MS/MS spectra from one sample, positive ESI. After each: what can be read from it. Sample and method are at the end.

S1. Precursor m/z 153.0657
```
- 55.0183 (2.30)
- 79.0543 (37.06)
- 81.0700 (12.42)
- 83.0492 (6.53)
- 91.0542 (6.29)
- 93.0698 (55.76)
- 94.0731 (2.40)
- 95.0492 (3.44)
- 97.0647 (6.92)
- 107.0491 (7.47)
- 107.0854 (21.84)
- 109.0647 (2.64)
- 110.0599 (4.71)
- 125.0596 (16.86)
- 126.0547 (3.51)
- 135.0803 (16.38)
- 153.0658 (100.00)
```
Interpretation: The ion is C7H9N2O2+. tR 145 s.

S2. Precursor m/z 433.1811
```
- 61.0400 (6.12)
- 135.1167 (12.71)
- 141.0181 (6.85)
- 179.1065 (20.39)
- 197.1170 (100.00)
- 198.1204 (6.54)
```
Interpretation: Ion formula probably C18H29N2O10+. This scan alone may not settle the call. Confidence 0.56. tR 145 s.
Assigned peaks: 135.1167 = C10H15+ | 141.0181 = C6H5O4+ | 179.1065 = C11H15O2+ | 197.1170 = C11H17O3+

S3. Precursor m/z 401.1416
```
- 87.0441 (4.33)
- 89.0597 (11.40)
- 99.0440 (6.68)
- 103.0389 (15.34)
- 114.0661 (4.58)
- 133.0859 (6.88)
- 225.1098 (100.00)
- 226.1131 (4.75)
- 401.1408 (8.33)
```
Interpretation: Ion formula probably C16H26NaO10+. Confidence 0.56. tR 146 s.
Assigned peaks: 87.0441 = C4H7O2+ | 89.0597 = C4H9O2+ | 99.0440 = C5H7O2+ | 103.0389 = C4H7O3+ | 133.0859 = C6H13O3+ | 225.1098 = C10H18NaO4+ (C6H8O6 lost) | 401.1408 = C16H26NaO10+ (precursor)

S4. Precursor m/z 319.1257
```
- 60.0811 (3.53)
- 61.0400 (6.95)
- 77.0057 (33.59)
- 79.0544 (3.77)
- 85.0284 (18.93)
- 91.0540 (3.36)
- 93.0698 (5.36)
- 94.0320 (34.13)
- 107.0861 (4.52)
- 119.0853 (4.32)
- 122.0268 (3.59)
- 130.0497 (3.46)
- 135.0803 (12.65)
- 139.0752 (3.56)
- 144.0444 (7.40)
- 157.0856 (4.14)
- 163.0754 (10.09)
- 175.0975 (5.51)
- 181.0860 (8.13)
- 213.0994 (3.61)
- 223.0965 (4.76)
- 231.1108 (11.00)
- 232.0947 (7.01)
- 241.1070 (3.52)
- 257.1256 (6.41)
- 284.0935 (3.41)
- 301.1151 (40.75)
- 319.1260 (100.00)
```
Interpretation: C14H20N2NaO5+; most likely C14H20N2O5 as [M+Na]+. No structure assigned. Confidence 0.84. tR 146 s.
Assigned peaks: 60.0811 = C3H10N+ | 79.0544 = C6H7+ | 85.0284 = C4H5O2+ | 91.0540 = C7H7+ | 93.0698 = C7H9+ | 107.0861 = C8H11+ | 119.0853 = C9H11+ | 130.0497 = C5H8NO3+ (C9H12NNaO2 lost) | 135.0803 = C9H11O+ (C5H9N2NaO4 lost) | 139.0752 = C8H11O2+ (C6H9N2NaO3 lost) | 144.0444 = C9H6NO+ (C5H14NNaO4 lost) | 157.0856 = C8H13O3+ (C6H7N2NaO2 lost) | 163.0754 = C10H11O2+ (C4H9N2NaO3 lost) | 175.0975 = C8H15O4+ (C6H5N2NaO lost) | 181.0860 = C10H13O3+ (C4H7N2NaO2 lost) | 213.0994 = C11H14N2NaO+ (C3H6O4 lost) | 223.0965 = C12H15O4+ (C2H5N2NaO lost) | 231.1108 = C11H16N2NaO2+ (C3H4O3 lost) | 232.0947 = C11H15NNaO3+ (C3H5NO2 lost) | 241.1070 = C12H17O5+ (C2H3N2Na lost) | 257.1256 = C13H18N2NaO2+ (CH2O3 lost) | 301.1151 = C14H18N2NaO4+ (H2O lost) | 319.1260 = C14H20N2NaO5+ (precursor)
Chance of each structure for C14H20N2O5 [M+Na]+: CC(=O)NC(CCCCn1c(C=O)ccc1CO)C(=O)O (in silico): 13% | CC=CC1CC(C(=O)O)N2C(=O)CC(O)C(NC(C)=O)C12: 10% | other: 77%

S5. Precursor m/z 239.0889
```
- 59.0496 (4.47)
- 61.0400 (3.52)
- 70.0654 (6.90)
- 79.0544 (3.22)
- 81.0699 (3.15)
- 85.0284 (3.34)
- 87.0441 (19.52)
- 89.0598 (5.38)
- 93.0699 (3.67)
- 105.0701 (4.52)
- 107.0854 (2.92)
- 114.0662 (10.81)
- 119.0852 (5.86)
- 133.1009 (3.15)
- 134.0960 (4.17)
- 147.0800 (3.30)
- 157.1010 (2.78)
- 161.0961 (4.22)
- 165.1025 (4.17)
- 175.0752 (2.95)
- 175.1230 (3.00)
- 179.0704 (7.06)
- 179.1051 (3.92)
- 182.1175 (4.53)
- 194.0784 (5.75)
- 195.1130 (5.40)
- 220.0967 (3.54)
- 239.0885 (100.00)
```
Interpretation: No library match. No formula scored well. By mass alone: 165.1025 C9H13N2O+, 134.0960 C9H12N+, 107.0854 C8H11+, 93.0699 C7H9+, 89.0598 C4H9O2+, 87.0441 C4H7O2+, 85.0284 C4H5O2+, 81.0699 C6H9+, 79.0544 C6H7+, 70.0654 C4H8N+, 59.0496 C3H7O+. Often a marker: 89.0598 (polyethylene glycol unit), 70.0654 (proline immonium); isomers are possible. tR 146 s.

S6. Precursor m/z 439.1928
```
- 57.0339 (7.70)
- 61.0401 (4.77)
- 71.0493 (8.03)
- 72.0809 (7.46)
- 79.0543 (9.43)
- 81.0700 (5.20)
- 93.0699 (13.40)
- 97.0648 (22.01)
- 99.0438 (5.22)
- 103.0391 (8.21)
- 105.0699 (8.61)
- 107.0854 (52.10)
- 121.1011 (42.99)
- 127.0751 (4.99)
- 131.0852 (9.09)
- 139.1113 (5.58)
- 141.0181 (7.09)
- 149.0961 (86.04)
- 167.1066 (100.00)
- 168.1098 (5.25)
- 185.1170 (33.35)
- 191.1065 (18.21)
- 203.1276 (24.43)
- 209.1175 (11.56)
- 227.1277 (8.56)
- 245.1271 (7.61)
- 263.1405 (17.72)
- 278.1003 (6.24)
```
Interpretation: Ion formula probably C20H32NaO9+. This spectrum alone may not be enough to confirm it. Confidence 0.53. tR 147 s.
Assigned peaks: 57.0339 = C3H5O+ | 71.0493 = C4H7O+ | 79.0543 = C6H7+ | 81.0700 = C6H9+ | 93.0699 = C7H9+ | 97.0648 = C6H9O+ | 99.0438 = C5H7O2+ | 103.0391 = C4H7O3+ | 105.0699 = C8H9+ | 107.0854 = C8H11+ | 121.1011 = C9H13+ | 127.0751 = C7H11O2+ | 131.0852 = C10H11+ | 139.1113 = C9H15O+ | 141.0181 = C6H5O4+ | 149.0961 = C10H13O+ | 167.1066 = C10H15O2+ | 185.1170 = C10H17O3+ | 191.1065 = C12H15O2+ | 203.1276 = C10H19O4+ | 209.1175 = C12H17O3+ | 227.1277 = C12H19O4+

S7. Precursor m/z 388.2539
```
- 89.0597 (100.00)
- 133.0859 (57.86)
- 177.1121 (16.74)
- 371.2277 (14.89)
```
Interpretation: Likely Octaethylene glycol, OCCOCCOCCOCCOCCOCCOCCOCCO (C16H34O9, [M+NH4]+). Confidence 0.89. tR 147 s.
Assigned peaks: 89.0597 = C4H9O2+ (*CCOCCO) | 133.0859 = C6H13O3+ (*CCOCCOCCO) | 177.1121 = C8H17O4+ (*CCOCCOCCOCCO) | 371.2277 = C16H35O9+ (NH3 lost)
Chance of each structure for C16H34O9 [M+NH4]+: Octaethylene glycol, OCCOCCOCCOCCOCCOCCOCCOCCO: 89% | other: 11%

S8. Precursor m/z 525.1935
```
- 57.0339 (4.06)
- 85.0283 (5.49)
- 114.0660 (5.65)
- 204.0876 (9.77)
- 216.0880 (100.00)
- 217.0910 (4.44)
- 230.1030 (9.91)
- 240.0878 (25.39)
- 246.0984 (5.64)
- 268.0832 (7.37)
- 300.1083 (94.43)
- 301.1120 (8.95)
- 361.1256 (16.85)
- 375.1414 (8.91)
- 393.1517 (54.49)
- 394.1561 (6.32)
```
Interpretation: Tentatively COC(=O)NC(C(=O)OC)C(O)Cc1c(C)nc2n(C)c3c(ncn3C3OC(CO)C(O)C3O)c(=O)n12 (C21H28N6O10, [M+H]+). Confidence 0.59. tR 147 s.
Assigned peaks: 57.0339 = C3H5O+ | 85.0283 = C4H5O2+ | 114.0660 = C4H8N3O+ | 216.0880 = C10H10N5O+ | 268.0832 = C13H10N5O2+ | 393.1517 = C16H21N6O6+ (C5H8O4 lost)
Chance of each structure for C21H28N6O10 [M+H]+: COC(=O)NC(C(=O)OC)C(O)Cc1c(C)nc2n(C)c3c(ncn3C3OC(CO)C(O)C3O)c(=O)n12: 59% | other: 41%

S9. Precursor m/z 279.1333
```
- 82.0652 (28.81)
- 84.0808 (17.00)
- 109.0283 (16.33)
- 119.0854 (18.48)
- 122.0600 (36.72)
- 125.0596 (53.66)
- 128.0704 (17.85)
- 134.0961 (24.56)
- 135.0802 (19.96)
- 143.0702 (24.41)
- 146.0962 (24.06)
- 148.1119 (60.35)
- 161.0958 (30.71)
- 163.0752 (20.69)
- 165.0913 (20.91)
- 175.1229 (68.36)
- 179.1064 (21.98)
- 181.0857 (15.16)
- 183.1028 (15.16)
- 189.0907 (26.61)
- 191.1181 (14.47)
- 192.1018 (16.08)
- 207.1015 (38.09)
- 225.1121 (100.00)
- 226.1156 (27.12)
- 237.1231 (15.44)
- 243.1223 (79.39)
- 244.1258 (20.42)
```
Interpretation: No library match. No formula scored well. Precursor loses C2H2O to 237.1231. By mass alone: 148.1119 C10H14N+, 146.0962 C10H12N+, 134.0961 C9H12N+, 119.0854 C9H11+, 84.0808 C5H10N+, 82.0652 C5H8N+. Often a marker: 84.0808 (lysine or pipecolate immonium); isomers are possible. tR 147 s.

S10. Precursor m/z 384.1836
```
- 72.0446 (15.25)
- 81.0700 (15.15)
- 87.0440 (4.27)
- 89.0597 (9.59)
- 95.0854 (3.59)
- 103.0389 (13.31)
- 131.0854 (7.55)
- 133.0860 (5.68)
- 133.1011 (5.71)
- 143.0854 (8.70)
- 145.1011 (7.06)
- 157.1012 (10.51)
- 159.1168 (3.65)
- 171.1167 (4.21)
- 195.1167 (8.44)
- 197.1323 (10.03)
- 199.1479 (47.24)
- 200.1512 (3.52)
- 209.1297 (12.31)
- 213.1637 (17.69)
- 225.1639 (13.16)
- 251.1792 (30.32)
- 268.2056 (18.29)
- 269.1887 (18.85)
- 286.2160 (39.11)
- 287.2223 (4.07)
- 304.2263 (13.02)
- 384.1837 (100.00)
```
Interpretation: C19H30NO5S+; most likely C19H29NO5S as [M+H]+. No structure assigned. Likely class: Steroids and steroid derivatives. Confidence 0.85. tR 148 s.
Assigned peaks: 72.0446 = C3H6NO+ | 81.0700 = C6H9+ | 87.0440 = C4H7O2+ | 95.0854 = C7H11+ | 103.0389 = C4H7O3+ | 131.0854 = C10H11+ | 133.1011 = C10H13+ | 143.0854 = C11H11+ | 145.1011 = C11H13+ | 157.1012 = C12H13+ | 159.1168 = C12H15+ | 171.1167 = C13H15+ | 195.1167 = C15H15+ (C4H15NO5S lost) | 197.1323 = C15H17+ (C4H13NO5S lost) | 199.1479 = C15H19+ (C4H11NO5S lost) | 213.1637 = C16H21+ (C3H9NO5S lost) | 225.1639 = C17H21+ (C2H9NO5S lost) | 286.2160 = C19H28NO+ (H2O4S lost) | 304.2263 = C19H30NO2+ (SO3 lost) | 384.1837 = C19H30NO5S+ (precursor)

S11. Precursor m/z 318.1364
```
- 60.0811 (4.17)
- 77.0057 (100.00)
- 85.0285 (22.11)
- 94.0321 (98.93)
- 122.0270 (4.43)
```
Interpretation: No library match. Formula candidates: C14H24NO5S+, score 0.67. Top candidate: [M+H]+ of C14H23NO5S. If C14H24NO5S+: peaks explained: 122.0270 C3H8NO2S+, 94.0321 C2H8NOS+, 85.0285 C4H5O2+, 77.0057 C2H5OS+, 60.0811 C3H10N+. tR 148 s.

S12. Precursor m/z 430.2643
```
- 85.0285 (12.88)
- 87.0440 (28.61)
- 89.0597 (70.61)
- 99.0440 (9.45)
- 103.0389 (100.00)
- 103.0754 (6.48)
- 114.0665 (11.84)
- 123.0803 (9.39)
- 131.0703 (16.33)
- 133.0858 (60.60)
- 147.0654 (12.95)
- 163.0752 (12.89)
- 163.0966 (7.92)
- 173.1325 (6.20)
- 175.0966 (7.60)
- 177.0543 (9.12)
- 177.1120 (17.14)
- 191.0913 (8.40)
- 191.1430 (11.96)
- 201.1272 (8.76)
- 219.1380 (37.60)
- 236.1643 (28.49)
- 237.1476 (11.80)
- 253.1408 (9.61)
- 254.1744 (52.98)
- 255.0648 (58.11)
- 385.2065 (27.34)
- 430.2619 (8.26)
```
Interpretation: The ion is C18H40NO10+. This scan alone may not settle the call. Confidence 0.98. tR 149 s.
Assigned peaks: 85.0285 = C4H5O2+ | 87.0440 = C4H7O2+ | 89.0597 = C4H9O2+ | 99.0440 = C5H7O2+ | 103.0389 = C4H7O3+ | 103.0754 = C5H11O2+ | 123.0803 = C8H11O+ | 131.0703 = C6H11O3+ | 133.0858 = C6H13O3+ | 147.0654 = C6H11O4+ | 163.0752 = C10H11O2+ | 163.0966 = C7H15O4+ | 173.1325 = C13H17+ | 175.0966 = C8H15O4+ | 177.0543 = C10H9O3+ | 177.1120 = C8H17O4+ | 191.0913 = C8H15O5+ | 191.1430 = C13H19O+ | 201.1272 = C14H17O+ | 219.1380 = C14H19O2+ | 236.1643 = C14H22NO2+ (C4H18O8 lost) | 385.2065 = C16H33O10+ (C2H7N lost) | 430.2619 = C18H40NO10+ (precursor)

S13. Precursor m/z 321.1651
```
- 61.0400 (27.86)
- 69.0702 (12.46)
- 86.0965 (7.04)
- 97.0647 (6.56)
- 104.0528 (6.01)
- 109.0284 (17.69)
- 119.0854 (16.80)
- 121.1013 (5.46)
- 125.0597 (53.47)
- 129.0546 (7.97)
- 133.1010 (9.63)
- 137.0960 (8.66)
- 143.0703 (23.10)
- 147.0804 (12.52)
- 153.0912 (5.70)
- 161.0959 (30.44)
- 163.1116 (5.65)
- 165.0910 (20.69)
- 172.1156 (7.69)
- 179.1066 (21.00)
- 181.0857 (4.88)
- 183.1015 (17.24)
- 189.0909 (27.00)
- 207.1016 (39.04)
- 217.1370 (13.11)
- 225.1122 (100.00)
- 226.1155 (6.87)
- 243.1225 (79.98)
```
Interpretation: Ion formula probably C13H25N2O7+. Another ion of the same compound would help confirm this. Confidence 0.67. tR 149 s.
Assigned peaks: 69.0702 = C5H9+ | 86.0965 = C5H12N+ | 97.0647 = C6H9O+ | 109.0284 = C6H5O2+ | 119.0854 = C9H11+ | 121.1013 = C9H13+ | 125.0597 = C7H9O2+ (C6H16N2O5 lost) | 129.0546 = C6H9O3+ (C7H16N2O4 lost) | 133.1010 = C10H13+ (C3H12N2O7 lost) | 137.0960 = C9H13O+ (C4H12N2O6 lost) | 143.0703 = C7H11O3+ (C6H14N2O4 lost) | 147.0804 = C10H11O+ (C3H14N2O6 lost) | 153.0912 = C9H13O2+ (C4H12N2O5 lost) | 161.0959 = C11H13O+ (C2H12N2O6 lost) | 163.1116 = C11H15O+ (C2H10N2O6 lost) | 165.0910 = C10H13O2+ (C3H12N2O5 lost) | 179.1066 = C11H15O2+ (C2H10N2O5 lost) | 181.0857 = C10H13O3+ (C3H12N2O4 lost) | 183.1015 = C10H15O3+ (C3H10N2O4 lost) | 189.0909 = C12H13O2+ (CH12N2O5 lost) | 207.1016 = C12H15O3+ (CH10N2O4 lost) | 225.1122 = C12H17O4+ (CH8N2O3 lost) | 243.1225 = C12H19O5+ (CH6N2O2 lost)

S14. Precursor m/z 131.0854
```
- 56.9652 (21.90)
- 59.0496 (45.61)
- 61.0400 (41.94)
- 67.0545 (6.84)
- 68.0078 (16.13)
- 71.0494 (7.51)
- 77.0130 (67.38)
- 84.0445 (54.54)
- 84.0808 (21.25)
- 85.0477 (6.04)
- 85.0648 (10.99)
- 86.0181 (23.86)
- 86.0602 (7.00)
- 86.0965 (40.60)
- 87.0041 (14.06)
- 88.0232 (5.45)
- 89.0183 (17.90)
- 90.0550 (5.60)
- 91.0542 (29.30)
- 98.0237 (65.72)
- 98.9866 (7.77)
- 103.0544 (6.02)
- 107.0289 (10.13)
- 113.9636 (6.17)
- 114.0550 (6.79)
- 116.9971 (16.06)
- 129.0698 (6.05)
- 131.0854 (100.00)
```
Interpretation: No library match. No formula scored well. By mass alone: 129.0698 C10H9+, 103.0544 C8H7+, 91.0542 C7H7+, 67.0545 C5H7+. Often a marker: 91.0542 (benzyl or tropylium); isomers are possible. tR 149 s.

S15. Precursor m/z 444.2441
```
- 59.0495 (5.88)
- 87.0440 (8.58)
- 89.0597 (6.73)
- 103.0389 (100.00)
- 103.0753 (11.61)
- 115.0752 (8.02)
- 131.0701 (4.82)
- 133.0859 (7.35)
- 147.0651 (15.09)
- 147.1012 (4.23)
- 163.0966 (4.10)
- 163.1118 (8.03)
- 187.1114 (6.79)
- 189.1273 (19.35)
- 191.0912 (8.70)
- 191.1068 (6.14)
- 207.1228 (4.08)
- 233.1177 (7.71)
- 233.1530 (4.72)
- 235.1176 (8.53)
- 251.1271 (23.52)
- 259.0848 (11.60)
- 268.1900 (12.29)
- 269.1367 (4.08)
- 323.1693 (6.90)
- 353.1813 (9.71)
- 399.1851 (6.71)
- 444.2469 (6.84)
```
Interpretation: C18H38NO11+; most likely C18H34O11 as [M+NH4]+. No structure assigned. This scan alone may not settle the call. Confidence 0.87. tR 150 s.
Assigned peaks: 59.0495 = C3H7O+ | 87.0440 = C4H7O2+ | 89.0597 = C4H9O2+ | 103.0389 = C4H7O3+ | 103.0753 = C5H11O2+ | 115.0752 = C6H11O2+ | 131.0701 = C6H11O3+ | 133.0859 = C6H13O3+ | 147.0651 = C6H11O4+ | 147.1012 = C7H15O3+ | 163.0966 = C7H15O4+ | 163.1118 = C11H15O+ | 187.1114 = C13H15O+ | 189.1273 = C13H17O+ | 191.0912 = C8H15O5+ | 191.1068 = C12H15O2+ | 207.1228 = C9H19O5+ | 233.1177 = C14H17O3+ | 233.1530 = C15H21O2+ | 235.1176 = C10H19O6+ | 268.1900 = C15H26NO3+ (C3H12O8 lost) | 323.1693 = C14H27O8+ (C4H11NO3 lost) | 353.1813 = C15H29O9+ (C3H9NO2 lost) | 399.1851 = C16H31O11+ (C2H7N lost) | 444.2469 = C18H38NO11+ (precursor)
Chance of each structure for C18H34O11 [M+NH4]+: CCOC(=O)COCCOCCOCCOCCOCCOCCOCC(=O)O (in silico): 10% | COC(=O)COCCOCCOCCOCCOCCOCCOCC(=O)OC: 4% | COC(=O)CCOCCOCCOCCOCCOCCOCCOCC(=O)O: 4% | other: 82%

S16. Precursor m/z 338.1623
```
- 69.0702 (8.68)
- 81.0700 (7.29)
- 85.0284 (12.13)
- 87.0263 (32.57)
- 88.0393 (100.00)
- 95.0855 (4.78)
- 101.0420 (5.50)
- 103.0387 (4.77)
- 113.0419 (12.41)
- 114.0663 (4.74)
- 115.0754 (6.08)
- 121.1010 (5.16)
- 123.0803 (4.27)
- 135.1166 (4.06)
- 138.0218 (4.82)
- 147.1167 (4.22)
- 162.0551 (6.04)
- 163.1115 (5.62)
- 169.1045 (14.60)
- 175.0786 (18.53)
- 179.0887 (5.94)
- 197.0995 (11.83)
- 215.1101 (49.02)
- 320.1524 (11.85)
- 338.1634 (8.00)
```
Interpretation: Ion formula probably C14H28NO6S+. This scan alone may not settle the call. Confidence 0.79. tR 151 s.
Assigned peaks: 69.0702 = C5H9+ | 81.0700 = C6H9+ | 85.0284 = C4H5O2+ | 87.0263 = C4H7S+ | 88.0393 = C3H6NO2+ | 95.0855 = C7H11+ | 101.0420 = C5H9S+ | 103.0387 = C4H7O3+ | 113.0419 = C6H9S+ | 115.0754 = C6H11O2+ | 121.1010 = C9H13+ | 123.0803 = C8H11O+ | 135.1166 = C10H15+ | 138.0218 = C3H8NO3S+ | 147.1167 = C11H15+ (C3H13NO6S lost) | 162.0551 = C9H8NO2+ (C5H20O4S lost) | 163.1115 = C11H15O+ (C3H13NO5S lost) | 169.1045 = C10H17S+ (C4H11NO6 lost) | 175.0786 = C8H15O2S+ (C6H13NO4 lost) | 179.0887 = C11H15S+ (C3H13NO6 lost) | 197.0995 = C11H17OS+ (C3H11NO5 lost) | 215.1101 = C11H19O2S+ (C3H9NO4 lost) | 320.1524 = C14H26NO5S+ (H2O lost) | 338.1634 = C14H28NO6S+ (precursor)

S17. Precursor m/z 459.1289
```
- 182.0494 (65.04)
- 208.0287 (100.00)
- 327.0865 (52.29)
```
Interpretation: Likely CSc1nc(NC(=O)NC(C(=O)O)C(C)O)c2ncn(C3OC(CO)C(O)C3O)c2n1 (C16H22N6O8S, [M+H]+). Confidence 0.74. tR 151 s.
Assigned peaks: 182.0494 = C6H8N5S+ | 208.0287 = C7H6N5OS+ | 327.0865 = C11H15N6O4S+ (*n1cnc2c(NC(=O)NC(C(=O)O)C(C)O)nc(SC)nc21)
Chance of each structure for C16H22N6O8S [M+H]+: CSc1nc(NC(=O)NC(C(=O)O)C(C)O)c2ncn(C3OC(CO)C(O)C3O)c2n1: 74% | other: 26%

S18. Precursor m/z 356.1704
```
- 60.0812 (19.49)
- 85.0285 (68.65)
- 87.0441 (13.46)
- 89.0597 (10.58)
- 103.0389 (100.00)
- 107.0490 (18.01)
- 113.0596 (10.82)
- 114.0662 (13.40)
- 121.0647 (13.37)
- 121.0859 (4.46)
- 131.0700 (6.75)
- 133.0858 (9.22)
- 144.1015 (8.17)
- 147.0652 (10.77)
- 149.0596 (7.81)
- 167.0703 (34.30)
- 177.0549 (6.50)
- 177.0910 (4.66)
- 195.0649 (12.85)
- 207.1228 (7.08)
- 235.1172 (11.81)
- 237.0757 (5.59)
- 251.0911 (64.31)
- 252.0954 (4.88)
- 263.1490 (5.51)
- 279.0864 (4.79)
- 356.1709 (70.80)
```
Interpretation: Ion formula probably C17H26NO7+. Confidence 0.81. tR 151 s.
Assigned peaks: 60.0812 = C3H10N+ | 85.0285 = C4H5O2+ | 87.0441 = C4H7O2+ | 89.0597 = C4H9O2+ | 103.0389 = C4H7O3+ | 107.0490 = C7H7O+ | 113.0596 = C6H9O2+ | 121.0647 = C8H9O+ | 121.0859 = C5H13O3+ | 131.0700 = C6H11O3+ | 133.0858 = C6H13O3+ | 144.1015 = C7H14NO2+ | 147.0652 = C6H11O4+ | 149.0596 = C9H9O2+ | 167.0703 = C9H11O3+ (C8H15NO4 lost) | 177.0549 = C10H9O3+ (C7H17NO4 lost) | 177.0910 = C11H13O2+ (C6H13NO5 lost) | 195.0649 = C10H11O4+ (C7H15NO3 lost) | 207.1228 = C9H19O5+ (C8H7NO2 lost) | 235.1172 = C10H19O6+ (C7H7NO lost) | 237.0757 = C12H13O5+ (C5H13NO2 lost) | 251.0911 = C13H15O5+ (C4H11NO2 lost) | 263.1490 = C12H23O6+ (C5H3NO lost) | 279.0864 = C14H15O6+ (C3H11NO lost) | 356.1709 = C17H26NO7+ (precursor)

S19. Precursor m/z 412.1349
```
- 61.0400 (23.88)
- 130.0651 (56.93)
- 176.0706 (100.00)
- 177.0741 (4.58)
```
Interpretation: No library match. Formula candidates: C17H22N3O9+, score 0.83; C18H26N3O4S2+, score 0.13. Top candidate: [M+H]+ of C17H21N3O9. If C17H22N3O9+: assigned ions: 176.0706 C10H10NO2+, 130.0651 C9H8N+. tR 152 s.

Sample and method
Source: Homo sapiens
Acquired on: Q Exactive
Study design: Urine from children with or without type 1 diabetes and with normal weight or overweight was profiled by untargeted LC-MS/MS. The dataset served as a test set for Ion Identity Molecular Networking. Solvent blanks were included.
Method: C18 RP-UHPLC, positive mode, Q Exactive
Material: urine
Dataset: IIN - Seed Urine Data
Tags: Urine, Diabetes, Human
